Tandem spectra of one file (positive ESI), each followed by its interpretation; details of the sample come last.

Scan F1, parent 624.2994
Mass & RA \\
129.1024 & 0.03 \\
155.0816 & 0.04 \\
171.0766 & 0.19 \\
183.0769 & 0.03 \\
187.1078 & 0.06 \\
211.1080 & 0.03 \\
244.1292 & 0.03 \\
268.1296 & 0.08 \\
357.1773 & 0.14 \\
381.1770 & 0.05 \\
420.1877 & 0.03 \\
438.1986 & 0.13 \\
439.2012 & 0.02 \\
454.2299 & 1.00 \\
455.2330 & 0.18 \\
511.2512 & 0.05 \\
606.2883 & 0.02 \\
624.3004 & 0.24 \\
Tentative formulas, best first: C27H42N7O10+ (score 0.15, explains 100%). Small ions: 171.0766 C7H11N2O3+. Retention 0.6 min.

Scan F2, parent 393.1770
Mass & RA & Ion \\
101.0710 & 0.16 & C4H9N2O+ \\
129.1022 & 0.04 & C6H13N2O+ \\
136.0758 & 1.00 & C8H10NO+ \\
137.0792 & 0.06 &  \\
185.0922 & 0.14 & C8H13N2O3+ \\
196.0971 & 0.04 & C10H14NO3+ \\
212.1033 & 0.04 & C9H14N3O3+ \\
213.0870 & 0.11 & C9H13N2O4+ \\
246.1089 & 0.05 & C9H16N3O5+ \\
247.1080 & 0.09 & C13H15N2O3+ \\
264.1344 & 0.19 & C13H18N3O3+ \\
265.1186 & 0.08 & C13H17N2O4+ \\
279.1340 & 0.08 & C14H19N2O4+ \\
293.1134 & 0.08 & C14H17N2O5+ \\
309.1811 & 0.35 & C16H25N2O4+ (C2N2O2 lost) \\
310.1844 & 0.04 &  \\
317.1135 & 0.05 & C16H17N2O5+ (C2H8N2O lost) \\
339.1918 & 0.05 &  \\
357.2028 & 0.10 &  \\
359.1239 & 0.06 &  \\
375.2130 & 0.04 &  \\
393.1780 & 0.04 & C18H25N4O6+ (precursor) \\
C18H25N4O6+; most likely C18H24N4O6 as [M+H]+. No structure assigned. Estimated probability 0.89. Retention 0.7 min.

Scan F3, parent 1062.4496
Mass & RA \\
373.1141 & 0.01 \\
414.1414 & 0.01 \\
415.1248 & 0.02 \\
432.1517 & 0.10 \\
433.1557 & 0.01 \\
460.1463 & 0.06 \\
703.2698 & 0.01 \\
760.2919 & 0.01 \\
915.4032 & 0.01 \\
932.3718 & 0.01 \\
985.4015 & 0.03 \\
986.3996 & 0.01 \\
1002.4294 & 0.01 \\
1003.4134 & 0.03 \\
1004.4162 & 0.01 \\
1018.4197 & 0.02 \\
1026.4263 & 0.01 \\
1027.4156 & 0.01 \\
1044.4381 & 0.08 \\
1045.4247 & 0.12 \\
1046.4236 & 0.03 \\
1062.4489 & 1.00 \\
Mass differences fit NH3 to 1045.4247, H2O to 1044.4381. Retention 1.3 min.

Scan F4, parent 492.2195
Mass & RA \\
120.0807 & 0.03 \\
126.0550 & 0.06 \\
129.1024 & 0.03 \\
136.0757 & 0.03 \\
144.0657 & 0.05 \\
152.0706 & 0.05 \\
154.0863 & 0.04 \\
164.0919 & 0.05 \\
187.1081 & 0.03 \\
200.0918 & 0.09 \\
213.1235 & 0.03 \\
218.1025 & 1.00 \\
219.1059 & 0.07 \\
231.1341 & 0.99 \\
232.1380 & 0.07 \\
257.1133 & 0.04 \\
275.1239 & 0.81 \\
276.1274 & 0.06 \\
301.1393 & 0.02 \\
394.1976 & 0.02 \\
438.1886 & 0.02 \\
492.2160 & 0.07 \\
Tentative formulas, best first: C21H38N3O6S2+ (score 0.11, explains 96%). Small ions: 152.0706 C8H10NO2+, 126.0550 C6H8NO2+. Retention 1.3 min.

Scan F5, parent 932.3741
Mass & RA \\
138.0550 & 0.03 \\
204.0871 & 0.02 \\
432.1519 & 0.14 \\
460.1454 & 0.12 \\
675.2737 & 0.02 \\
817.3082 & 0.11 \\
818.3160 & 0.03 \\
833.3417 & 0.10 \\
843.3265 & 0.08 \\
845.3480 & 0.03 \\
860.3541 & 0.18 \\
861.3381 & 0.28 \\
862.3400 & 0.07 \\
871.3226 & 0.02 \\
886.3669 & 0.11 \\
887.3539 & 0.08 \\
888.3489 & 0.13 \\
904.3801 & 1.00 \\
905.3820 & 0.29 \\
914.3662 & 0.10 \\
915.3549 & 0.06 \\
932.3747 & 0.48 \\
Mass differences fit CO to 904.3801, CH2O2 to 886.3669. Retention 1.4 min.

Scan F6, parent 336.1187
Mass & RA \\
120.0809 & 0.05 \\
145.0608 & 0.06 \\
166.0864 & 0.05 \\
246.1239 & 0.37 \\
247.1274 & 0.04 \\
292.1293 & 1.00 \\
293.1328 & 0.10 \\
Tentative formulas, best first: C16H19FN3O2S+ (score 0.67, explains 78%); C15H18N3O6+ (score 0.32, explains 79%). If right, neutral C16H18FN3O2S, [M+H]+. If C16H19FN3O2S+: peaks explained: 292.1293 C15H19FN3S+, 246.1239 C13H16N3O2+, 166.0864 C9H12NO2+, 120.0809 C8H10N+. Mass differences fit CO2 to 292.1293. Retention 1.5 min.

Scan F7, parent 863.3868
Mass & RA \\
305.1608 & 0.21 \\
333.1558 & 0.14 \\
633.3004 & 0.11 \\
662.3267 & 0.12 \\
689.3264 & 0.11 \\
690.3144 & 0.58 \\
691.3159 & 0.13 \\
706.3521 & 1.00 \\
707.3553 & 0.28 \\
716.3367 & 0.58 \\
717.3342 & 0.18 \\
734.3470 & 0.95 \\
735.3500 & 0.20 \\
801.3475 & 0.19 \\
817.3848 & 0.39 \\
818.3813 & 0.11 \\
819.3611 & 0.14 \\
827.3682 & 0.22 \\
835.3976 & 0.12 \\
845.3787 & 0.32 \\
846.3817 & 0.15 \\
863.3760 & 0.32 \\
Mass differences fit H2O to 845.3787, 2 H2O to 827.3682, C5H7NO3 to 734.3470. Retention 1.5 min.

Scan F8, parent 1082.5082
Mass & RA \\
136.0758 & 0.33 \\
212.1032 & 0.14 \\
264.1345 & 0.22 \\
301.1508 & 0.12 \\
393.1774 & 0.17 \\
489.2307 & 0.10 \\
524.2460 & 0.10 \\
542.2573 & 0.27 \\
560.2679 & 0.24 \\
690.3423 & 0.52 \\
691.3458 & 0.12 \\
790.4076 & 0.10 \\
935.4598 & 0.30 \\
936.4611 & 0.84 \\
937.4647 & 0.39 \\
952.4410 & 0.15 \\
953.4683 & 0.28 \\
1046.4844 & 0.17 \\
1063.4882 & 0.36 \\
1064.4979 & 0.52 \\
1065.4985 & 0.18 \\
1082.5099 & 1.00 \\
Mass differences fit H2O to 1064.4979, C5H7NO3 to 953.4683. Small ions: 136.0758 C8H10NO+. Retention 1.5 min.

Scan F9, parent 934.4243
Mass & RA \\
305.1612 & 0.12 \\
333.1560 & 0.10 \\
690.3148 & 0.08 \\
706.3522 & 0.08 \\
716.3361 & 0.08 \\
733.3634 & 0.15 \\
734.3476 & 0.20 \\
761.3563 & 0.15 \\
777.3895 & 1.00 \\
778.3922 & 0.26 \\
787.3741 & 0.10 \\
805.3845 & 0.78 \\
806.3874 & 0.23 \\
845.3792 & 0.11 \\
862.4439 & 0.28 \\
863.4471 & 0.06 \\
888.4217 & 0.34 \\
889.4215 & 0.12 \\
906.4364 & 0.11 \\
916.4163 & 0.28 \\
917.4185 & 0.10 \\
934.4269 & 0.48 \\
Mass differences fit H2O to 916.4163, CH2O2 to 888.4217, C5H7NO3 to 805.3845. Retention 1.5 min.

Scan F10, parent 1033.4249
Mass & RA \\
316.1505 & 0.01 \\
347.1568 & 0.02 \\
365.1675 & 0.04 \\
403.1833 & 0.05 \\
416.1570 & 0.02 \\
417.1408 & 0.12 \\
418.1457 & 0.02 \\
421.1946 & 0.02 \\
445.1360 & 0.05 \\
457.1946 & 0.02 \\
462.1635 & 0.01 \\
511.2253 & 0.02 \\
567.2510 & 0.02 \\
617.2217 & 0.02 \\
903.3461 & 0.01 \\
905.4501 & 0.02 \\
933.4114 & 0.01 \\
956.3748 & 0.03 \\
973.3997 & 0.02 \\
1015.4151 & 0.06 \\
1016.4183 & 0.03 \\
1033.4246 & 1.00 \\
Mass differences fit H2O to 1015.4151. Retention 1.6 min.

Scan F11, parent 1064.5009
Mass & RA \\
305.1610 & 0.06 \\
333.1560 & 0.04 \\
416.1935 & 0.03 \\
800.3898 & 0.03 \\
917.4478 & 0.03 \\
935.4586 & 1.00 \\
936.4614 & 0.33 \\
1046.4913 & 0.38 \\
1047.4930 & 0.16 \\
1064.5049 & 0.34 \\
Mass differences fit H2O to 1046.4913, C5H7NO3 to 935.4586. Retention 1.6 min.

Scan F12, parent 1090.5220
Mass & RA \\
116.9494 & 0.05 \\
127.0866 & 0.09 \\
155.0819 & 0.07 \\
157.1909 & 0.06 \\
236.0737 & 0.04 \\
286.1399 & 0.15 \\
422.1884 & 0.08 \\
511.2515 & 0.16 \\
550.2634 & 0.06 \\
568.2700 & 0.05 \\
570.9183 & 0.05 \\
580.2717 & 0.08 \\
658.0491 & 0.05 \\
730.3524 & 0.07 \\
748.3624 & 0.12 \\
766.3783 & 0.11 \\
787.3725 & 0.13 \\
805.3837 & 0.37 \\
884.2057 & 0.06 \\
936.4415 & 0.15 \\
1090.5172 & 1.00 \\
Small ions: 155.0819 C7H11N2O2+, 127.0866 C6H11N2O+. Retention 1.7 min.

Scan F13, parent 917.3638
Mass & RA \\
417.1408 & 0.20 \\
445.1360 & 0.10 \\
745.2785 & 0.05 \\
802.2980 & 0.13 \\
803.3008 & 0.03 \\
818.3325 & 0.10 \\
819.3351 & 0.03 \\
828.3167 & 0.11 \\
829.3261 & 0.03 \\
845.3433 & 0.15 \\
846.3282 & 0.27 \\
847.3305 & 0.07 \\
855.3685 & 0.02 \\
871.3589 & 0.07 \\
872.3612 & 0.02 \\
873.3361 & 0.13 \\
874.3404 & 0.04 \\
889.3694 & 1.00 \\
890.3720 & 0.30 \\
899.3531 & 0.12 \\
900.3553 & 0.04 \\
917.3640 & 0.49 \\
Mass differences fit H2O to 899.3531, CO to 889.3694. Retention 1.7 min.

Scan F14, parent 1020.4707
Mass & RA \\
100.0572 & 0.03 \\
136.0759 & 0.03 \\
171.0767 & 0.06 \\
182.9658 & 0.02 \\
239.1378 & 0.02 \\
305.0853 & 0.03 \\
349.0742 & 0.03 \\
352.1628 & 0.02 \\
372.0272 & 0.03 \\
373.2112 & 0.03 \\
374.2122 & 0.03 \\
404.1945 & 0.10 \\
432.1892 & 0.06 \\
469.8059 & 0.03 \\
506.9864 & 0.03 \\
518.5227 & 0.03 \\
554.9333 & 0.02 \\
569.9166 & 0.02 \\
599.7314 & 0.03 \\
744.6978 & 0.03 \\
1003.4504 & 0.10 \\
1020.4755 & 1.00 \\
Small ions: 171.0767 C7H11N2O3+, 136.0759 C8H10NO+. Retention 1.8 min.

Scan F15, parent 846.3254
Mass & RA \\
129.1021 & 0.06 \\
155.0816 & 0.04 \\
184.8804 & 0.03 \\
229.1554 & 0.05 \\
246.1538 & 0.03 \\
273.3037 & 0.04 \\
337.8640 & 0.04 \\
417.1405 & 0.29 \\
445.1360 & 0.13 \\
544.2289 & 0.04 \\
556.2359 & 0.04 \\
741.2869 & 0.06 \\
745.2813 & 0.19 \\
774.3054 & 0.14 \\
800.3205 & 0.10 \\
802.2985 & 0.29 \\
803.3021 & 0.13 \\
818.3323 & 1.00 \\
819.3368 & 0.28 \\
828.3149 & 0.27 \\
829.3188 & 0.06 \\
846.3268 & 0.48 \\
Mass differences fit H2O to 828.3149, CO to 818.3323, CH2O2 to 800.3205. Small ions: 129.1021 C6H13N2O+. Retention 1.8 min.

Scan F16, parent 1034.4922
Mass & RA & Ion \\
363.1674 & 0.01 &  \\
387.1675 & 0.01 &  \\
404.1931 & 0.11 &  \\
405.1967 & 0.01 &  \\
415.1625 & 0.01 &  \\
432.1879 & 0.06 &  \\
433.1914 & 0.01 &  \\
604.2734 & 0.02 &  \\
675.3110 & 0.01 &  \\
732.3307 & 0.01 &  \\
789.3534 & 0.01 &  \\
805.3843 & 0.01 &  \\
833.3777 & 0.01 &  \\
876.4214 & 0.01 &  \\
904.4153 & 0.02 &  \\
935.4578 & 0.01 & C40H63N12O14+ (C4H5NO2 lost) \\
957.4438 & 0.01 & C42H61N12O14+ (C2H7NO2 lost) \\
990.4644 & 0.01 & C42H64N13O15+ (C2H4O lost) \\
1016.4826 & 0.04 & C44H66N13O15+ (H2O lost) \\
1017.4677 & 0.07 & C44H65N12O16+ (NH3 lost) \\
1018.4647 & 0.02 &  \\
1034.4908 & 1.00 & C44H68N13O16+ (precursor) \\
Best ion formula, uncertain: C44H68N13O16+. Another ion of the same compound would help confirm this. Estimated probability 0.69. Retention 1.8 min.

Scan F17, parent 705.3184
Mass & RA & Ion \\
110.0712 & 0.07 & C5H8N3+ \\
127.0867 & 0.10 & C6H11N2O+ \\
129.1023 & 0.11 & C6H13N2O+ \\
143.0814 & 0.08 & C6H11N2O2+ \\
155.0816 & 0.11 & C7H11N2O2+ \\
169.0971 & 0.07 & C8H13N2O2+ \\
171.0766 & 0.32 & C7H11N2O3+ \\
223.1077 & 0.11 & C11H15N2O3+ \\
226.1188 & 0.15 & C10H16N3O3+ \\
242.1134 & 0.07 & C10H16N3O4+ \\
295.1405 & 0.17 & C13H19N4O4+ \\
324.1673 & 0.11 & C14H22N5O4+ \\
325.1505 & 0.08 &  \\
336.1556 & 1.00 & C16H22N3O5+ \\
337.1592 & 0.12 &  \\
342.1773 & 0.08 &  \\
352.1631 & 0.43 &  \\
370.1725 & 0.33 &  \\
423.1874 & 0.15 &  \\
462.1984 & 0.07 &  \\
687.3103 & 0.08 & C31H43N8O10+ (H2O lost) \\
705.3115 & 0.11 &  \\
C31H45N8O11+; most likely C31H44N8O11 as [M+H]+. No structure assigned. Estimated probability 0.71. Retention 2.0 min.

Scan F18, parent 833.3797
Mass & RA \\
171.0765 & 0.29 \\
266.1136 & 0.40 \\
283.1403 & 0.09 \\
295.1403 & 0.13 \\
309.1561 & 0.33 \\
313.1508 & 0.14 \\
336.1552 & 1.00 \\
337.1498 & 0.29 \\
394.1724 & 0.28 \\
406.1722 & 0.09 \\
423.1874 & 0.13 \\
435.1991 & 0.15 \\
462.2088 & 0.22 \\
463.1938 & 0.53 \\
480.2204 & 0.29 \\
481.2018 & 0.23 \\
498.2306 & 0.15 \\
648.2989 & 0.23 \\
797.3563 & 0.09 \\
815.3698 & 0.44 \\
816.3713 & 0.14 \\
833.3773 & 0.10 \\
Mass differences fit H2O to 815.3698. Small ions: 171.0765 C7H11N2O3+. Retention 2.1 min.

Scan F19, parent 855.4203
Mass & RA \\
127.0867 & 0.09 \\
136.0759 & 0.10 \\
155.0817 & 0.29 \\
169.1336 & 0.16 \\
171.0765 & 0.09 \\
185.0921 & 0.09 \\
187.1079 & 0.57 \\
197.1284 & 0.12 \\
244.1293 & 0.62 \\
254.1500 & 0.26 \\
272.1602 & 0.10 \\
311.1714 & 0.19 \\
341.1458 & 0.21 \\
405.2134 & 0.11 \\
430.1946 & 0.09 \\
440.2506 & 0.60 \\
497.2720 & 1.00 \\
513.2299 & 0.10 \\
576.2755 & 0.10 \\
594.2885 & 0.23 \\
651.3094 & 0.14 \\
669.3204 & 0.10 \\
Small ions: 171.0765 C7H11N2O3+, 169.1336 C9H17N2O+, 155.0817 C7H11N2O2+, 136.0759 C8H10NO+, 127.0867 C6H11N2O+. Retention 2.2 min.

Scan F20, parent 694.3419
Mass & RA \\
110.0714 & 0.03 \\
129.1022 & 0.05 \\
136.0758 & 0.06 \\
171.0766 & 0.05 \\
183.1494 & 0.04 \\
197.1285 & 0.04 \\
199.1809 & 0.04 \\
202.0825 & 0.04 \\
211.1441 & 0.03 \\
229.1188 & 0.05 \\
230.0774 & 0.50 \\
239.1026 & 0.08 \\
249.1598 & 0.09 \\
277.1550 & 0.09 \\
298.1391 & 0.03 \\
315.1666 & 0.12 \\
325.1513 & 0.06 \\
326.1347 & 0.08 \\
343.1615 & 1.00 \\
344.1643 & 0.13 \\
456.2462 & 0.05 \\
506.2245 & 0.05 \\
Small ions: 136.0758 C8H10NO+, 129.1022 C6H13N2O+. Retention 2.7 min.

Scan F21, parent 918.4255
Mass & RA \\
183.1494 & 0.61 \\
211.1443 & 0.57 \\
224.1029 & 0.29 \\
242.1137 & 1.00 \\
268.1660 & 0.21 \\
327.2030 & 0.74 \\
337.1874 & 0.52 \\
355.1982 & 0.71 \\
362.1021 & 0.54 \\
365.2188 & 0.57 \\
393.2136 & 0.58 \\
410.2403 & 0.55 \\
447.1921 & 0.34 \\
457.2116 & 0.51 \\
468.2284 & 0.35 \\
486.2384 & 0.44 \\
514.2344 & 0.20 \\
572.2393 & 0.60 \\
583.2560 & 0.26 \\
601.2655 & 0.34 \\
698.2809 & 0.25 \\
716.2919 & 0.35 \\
Unassigned. Retention 3.2 min.

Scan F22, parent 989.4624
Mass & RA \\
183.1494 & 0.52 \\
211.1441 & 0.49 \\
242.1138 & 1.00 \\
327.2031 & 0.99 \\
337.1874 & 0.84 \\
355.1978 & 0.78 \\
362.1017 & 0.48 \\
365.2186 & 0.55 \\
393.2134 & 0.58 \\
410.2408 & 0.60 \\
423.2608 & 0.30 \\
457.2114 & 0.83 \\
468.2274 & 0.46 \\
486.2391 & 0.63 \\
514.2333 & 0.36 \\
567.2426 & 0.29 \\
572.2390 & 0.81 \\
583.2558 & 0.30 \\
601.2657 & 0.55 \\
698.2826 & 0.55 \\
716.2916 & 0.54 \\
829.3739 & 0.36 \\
No annotation. Retention 3.2 min.

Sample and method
Source: Pseudomonas sp. GV062
Mass spectrometer: Q Exactive
Preparation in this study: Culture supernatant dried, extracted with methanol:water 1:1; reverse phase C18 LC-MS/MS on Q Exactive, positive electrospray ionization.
Strain: Pseudomonas sp. GV062
Material: culture supernatant
Extract: methanol-water (1:1)
Method: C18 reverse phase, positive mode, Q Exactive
Medium: R2A
Dataset: Populus trees 153 microbial isolates
Keywords: Populus tree, Plant-microbiome
Accession: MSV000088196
